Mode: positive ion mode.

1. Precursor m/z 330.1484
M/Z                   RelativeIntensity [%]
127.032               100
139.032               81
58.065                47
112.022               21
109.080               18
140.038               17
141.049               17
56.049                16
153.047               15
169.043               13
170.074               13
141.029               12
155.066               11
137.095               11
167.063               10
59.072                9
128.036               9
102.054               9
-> By mass alone: 102.054 C4H8NO2+, 58.065 C3H8N+, 56.049 C3H6N+. No confident formula. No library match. Observed at 0.4 min.

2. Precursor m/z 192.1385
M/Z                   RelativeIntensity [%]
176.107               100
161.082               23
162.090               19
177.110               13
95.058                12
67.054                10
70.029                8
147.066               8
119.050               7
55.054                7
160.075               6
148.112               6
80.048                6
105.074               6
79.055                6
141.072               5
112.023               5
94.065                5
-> Ion formula probably C12H18NO+. Estimated probability 0.59. Observed at 1.2 min.
Annotated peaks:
  55.054 = C4H7+
  67.054 = C5H7+
  70.029 = C3H4NO+
  79.055 = C6H7+
  94.065 = C6H8N+
  119.050 = C8H7O+
  148.112 = C10H14N+
  162.090 = C10H12NO+
  176.107 = C11H14NO+

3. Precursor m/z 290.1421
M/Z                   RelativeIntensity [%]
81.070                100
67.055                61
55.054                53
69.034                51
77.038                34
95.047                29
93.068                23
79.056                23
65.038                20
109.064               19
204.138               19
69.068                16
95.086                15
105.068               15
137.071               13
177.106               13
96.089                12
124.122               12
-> By mass alone: 95.086 C7H11+, 81.070 C6H9+, 67.055 C5H7+, 55.054 C4H7+. No confident formula. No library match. Observed at 1.3 min.

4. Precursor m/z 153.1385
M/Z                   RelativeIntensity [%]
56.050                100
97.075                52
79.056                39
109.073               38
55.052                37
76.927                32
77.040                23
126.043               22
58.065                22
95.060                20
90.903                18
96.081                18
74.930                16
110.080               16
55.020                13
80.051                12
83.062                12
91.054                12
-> Ion formula C9H17N2+; adduct and structure open. Some main peaks are unassigned, so the spectrum may be mixed. Observed at 0.9 min.

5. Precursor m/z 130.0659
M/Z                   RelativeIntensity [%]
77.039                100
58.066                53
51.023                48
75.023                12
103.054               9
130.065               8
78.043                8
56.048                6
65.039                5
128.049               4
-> Ion formula C9H8N+; adduct and structure open. A better scan would help confirm this. Estimated probability 0.93. Observed at 1.2 min.
Annotated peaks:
  51.023 = C4H3+
  65.039 = C5H5+
  77.039 = C6H5+
  103.054 = C8H7+
  130.065 = C9H8N+ (precursor)

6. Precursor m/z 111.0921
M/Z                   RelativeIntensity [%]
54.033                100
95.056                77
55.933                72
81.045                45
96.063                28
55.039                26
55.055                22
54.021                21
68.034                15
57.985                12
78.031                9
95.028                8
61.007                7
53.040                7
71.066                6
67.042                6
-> Ion formula probably C6H11N2+. Possibly formed in the source. Some main peaks are unassigned, so the spectrum may be mixed. Observed at 1.4 min.

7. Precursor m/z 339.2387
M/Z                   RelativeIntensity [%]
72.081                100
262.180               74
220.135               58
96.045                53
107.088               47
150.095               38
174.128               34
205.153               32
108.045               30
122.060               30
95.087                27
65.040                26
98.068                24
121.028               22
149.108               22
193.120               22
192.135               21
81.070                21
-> By mass alone: 174.128 C12H16N+, 81.070 C6H9+, 72.081 C4H10N+, 65.040 C5H5+. Tentative formulas, best first: C17H31N4O3+ 0.15. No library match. Observed at 1.1 min.

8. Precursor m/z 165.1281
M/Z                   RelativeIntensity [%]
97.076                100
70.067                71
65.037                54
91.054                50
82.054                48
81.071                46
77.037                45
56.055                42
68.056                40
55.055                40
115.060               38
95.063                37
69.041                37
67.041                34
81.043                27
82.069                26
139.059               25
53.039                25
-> By mass alone: 97.076 C5H9N2+, 91.054 C7H7+, 81.071 C6H9+, 55.055 C4H7+, 53.039 C4H5+. Commonly read as 91.054 (benzyl or tropylium), though other structures fit. No confident formula. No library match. Observed at 1.3 min.

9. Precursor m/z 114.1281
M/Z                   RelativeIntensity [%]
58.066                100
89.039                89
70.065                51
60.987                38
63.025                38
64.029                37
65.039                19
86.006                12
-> Ion formula probably C7H16N+. Some main peaks are unassigned, so the spectrum may be mixed. Observed at 1.1 min.

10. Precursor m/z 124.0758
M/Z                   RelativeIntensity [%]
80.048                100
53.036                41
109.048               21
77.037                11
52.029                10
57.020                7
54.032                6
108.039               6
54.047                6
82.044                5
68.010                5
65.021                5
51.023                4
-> Ion formula probably C7H10NO+. Possibly formed in the source. Estimated probability 0.71. Observed at 1.4 min.
Annotated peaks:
  51.023 = C4H3+
  77.037 = C6H5+
  80.048 = C5H6N+

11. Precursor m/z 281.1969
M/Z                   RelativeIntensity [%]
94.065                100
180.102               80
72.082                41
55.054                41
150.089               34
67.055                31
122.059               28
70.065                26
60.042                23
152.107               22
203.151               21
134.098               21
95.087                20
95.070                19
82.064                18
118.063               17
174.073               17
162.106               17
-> Mass differences fit C6H6 to 203.151. By mass alone: 72.082 C4H10N+, 70.065 C4H8N+, 67.055 C5H7+, 55.054 C4H7+. Commonly read as 70.065 (proline immonium), though other structures fit. Tentative formulas, best first: C14H25N4O2+ 0.10. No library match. Observed at 0.9 min.

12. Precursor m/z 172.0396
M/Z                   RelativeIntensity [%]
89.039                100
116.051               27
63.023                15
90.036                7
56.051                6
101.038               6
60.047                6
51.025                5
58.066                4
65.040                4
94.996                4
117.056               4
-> Tentative formulas, best first: C10H6NO2+ 0.63. Assuming C10H6NO2+: main product ions: 101.038 C8H5+, 89.039 C7H5+, 63.023 C5H3+. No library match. Observed at 1.1 min.

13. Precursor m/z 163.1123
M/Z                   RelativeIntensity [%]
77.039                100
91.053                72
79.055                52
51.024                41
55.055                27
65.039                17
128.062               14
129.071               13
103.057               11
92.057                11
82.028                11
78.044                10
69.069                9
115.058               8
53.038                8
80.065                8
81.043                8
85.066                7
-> C11H15O+; most likely C11H14O as [M+H]+. No structure assigned. Estimated probability 0.80. Observed at 1.3 min.
Annotated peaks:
  51.024 = C4H3+
  53.038 = C4H5+
  55.055 = C4H7+
  65.039 = C5H5+
  69.069 = C5H9+
  77.039 = C6H5+
  79.055 = C6H7+
  85.066 = C5H9O+
  91.053 = C7H7+
  129.071 = C10H9+

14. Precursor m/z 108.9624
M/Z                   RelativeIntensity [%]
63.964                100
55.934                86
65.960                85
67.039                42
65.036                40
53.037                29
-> Likely inorganic or metal-containing ion. Estimated probability 0.80. Observed at 0.2 min.

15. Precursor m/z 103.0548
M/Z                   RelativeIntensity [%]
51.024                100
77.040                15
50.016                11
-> Ion formula C8H7+; adduct and structure open. A better scan would help confirm this. Estimated probability 0.97. Observed at 0.6 min.
Annotated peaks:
  51.024 = C4H3+
  77.040 = C6H5+

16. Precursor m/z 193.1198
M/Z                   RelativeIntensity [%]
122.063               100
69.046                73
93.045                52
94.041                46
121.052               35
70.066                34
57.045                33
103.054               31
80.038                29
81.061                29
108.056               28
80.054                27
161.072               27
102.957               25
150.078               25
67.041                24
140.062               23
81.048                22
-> Ion formula C8H13N6+; adduct and structure open. A better scan would help confirm this. Some main peaks are unassigned, so the spectrum may be mixed. Observed at 0.8 min.

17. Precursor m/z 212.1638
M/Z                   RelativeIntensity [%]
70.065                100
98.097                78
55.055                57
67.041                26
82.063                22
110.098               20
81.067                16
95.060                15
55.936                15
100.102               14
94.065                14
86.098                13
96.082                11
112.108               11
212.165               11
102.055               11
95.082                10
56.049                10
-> C12H22NO2+; most likely C12H21NO2 as [M+H]+. No structure assigned. Estimated probability 0.81. Observed at 0.5 min.
Annotated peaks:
  55.055 = C4H7+
  56.049 = C3H6N+
  70.065 = C4H8N+
  94.065 = C6H8N+
  96.082 = C6H10N+
  98.097 = C6H12N+
  102.055 = C4H8NO2+
  110.098 = C7H12N+
  212.165 = C12H22NO2+ (precursor)

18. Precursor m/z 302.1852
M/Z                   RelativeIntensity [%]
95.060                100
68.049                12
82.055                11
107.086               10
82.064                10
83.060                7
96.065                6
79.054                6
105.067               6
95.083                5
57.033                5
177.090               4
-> C17H24N3O2+; most likely C17H23N3O2 as [M+H]+. No structure assigned. Estimated probability 0.85. Observed at 0.9 min.
Annotated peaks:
  57.033 = C3H5O+
  68.049 = C4H6N+
  79.054 = C6H7+
  82.064 = C5H8N+
  83.060 = C4H7N2+
  95.060 = C5H7N2+
  107.086 = C8H11+
  177.090 = C11H13O2+

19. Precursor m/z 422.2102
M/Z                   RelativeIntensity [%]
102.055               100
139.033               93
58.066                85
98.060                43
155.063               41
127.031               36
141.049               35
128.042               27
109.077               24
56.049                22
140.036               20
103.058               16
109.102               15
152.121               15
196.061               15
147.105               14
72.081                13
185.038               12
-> By mass alone: 109.102 C8H13+, 109.077 C6H9N2+, 102.055 C4H8NO2+, 72.081 C4H10N+, 58.066 C3H8N+, 56.049 C3H6N+. Tentative formulas, best first: C21H32N3O4S+ 0.15. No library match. Observed at 1.4 min.

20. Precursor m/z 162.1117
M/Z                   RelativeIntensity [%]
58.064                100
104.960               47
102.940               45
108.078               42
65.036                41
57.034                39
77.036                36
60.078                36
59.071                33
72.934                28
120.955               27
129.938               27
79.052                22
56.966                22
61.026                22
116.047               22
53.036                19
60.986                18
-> Ion formula probably C7H16NO3+. Some main peaks are unassigned, so the spectrum may be mixed. Observed at 0.1 min.

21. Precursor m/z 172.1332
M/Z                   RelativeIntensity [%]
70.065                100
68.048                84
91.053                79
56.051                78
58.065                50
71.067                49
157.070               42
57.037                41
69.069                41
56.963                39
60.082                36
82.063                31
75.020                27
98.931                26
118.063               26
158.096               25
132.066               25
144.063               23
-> C9H18NO2+; most likely C9H17NO2 as [M+H]+. No structure assigned. Some main peaks are unassigned, so the spectrum may be mixed. Observed at 1.0 min.

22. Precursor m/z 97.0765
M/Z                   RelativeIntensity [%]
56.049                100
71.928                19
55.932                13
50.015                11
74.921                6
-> Ion formula probably C5H9N2+. Possibly formed in the source. Estimated probability 0.77. Observed at 1.2 min.
Annotated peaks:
  56.049 = C3H6N+

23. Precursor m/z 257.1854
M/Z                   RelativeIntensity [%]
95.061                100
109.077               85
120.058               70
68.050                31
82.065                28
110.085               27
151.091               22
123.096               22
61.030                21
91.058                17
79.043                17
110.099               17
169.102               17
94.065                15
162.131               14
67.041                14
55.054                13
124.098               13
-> C13H25N2O3+; most likely C13H24N2O3 as [M+H]+. No structure assigned. A better scan would help confirm this. Estimated probability 0.80. Observed at 0.7 min.
Annotated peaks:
  55.054 = C4H7+
  68.050 = C4H6N+
  82.065 = C5H8N+
  94.065 = C6H8N+
  95.061 = C5H7N2+
  109.077 = C6H9N2+

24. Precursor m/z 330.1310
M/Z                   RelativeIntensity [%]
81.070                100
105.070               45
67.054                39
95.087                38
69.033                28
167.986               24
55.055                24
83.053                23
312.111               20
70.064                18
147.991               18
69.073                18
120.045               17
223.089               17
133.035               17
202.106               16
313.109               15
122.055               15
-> By mass alone: 105.070 C8H9+, 95.087 C7H11+, 81.070 C6H9+, 70.064 C4H8N+, 55.055 C4H7+. Commonly read as 70.064 (proline immonium), though other structures fit. No confident formula. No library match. Observed at 1.3 min.

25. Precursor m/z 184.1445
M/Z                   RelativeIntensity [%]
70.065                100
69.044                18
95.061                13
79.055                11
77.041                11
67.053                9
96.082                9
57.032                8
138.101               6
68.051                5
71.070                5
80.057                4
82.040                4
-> By mass alone: 96.082 C6H10N+, 95.061 C5H7N2+, 79.055 C6H7+, 70.065 C4H8N+, 69.044 C3H5N2+, 57.032 C3H5O+. Commonly read as 70.065 (proline immonium), though other structures fit. Tentative formulas, best first: C9H18N3O+ 0.40. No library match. Observed at 0.8 min.

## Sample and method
Study organism: Marine sponges, algae and tunicates
Study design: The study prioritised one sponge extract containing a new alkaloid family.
Method: UPLC-QTOF MS/MS, Agilent 6545
Extract: n-BuOH partition of EtOH extract
Material: marine sponge n-BuOH extract
Data set: Marine Specimens Lab
Accession: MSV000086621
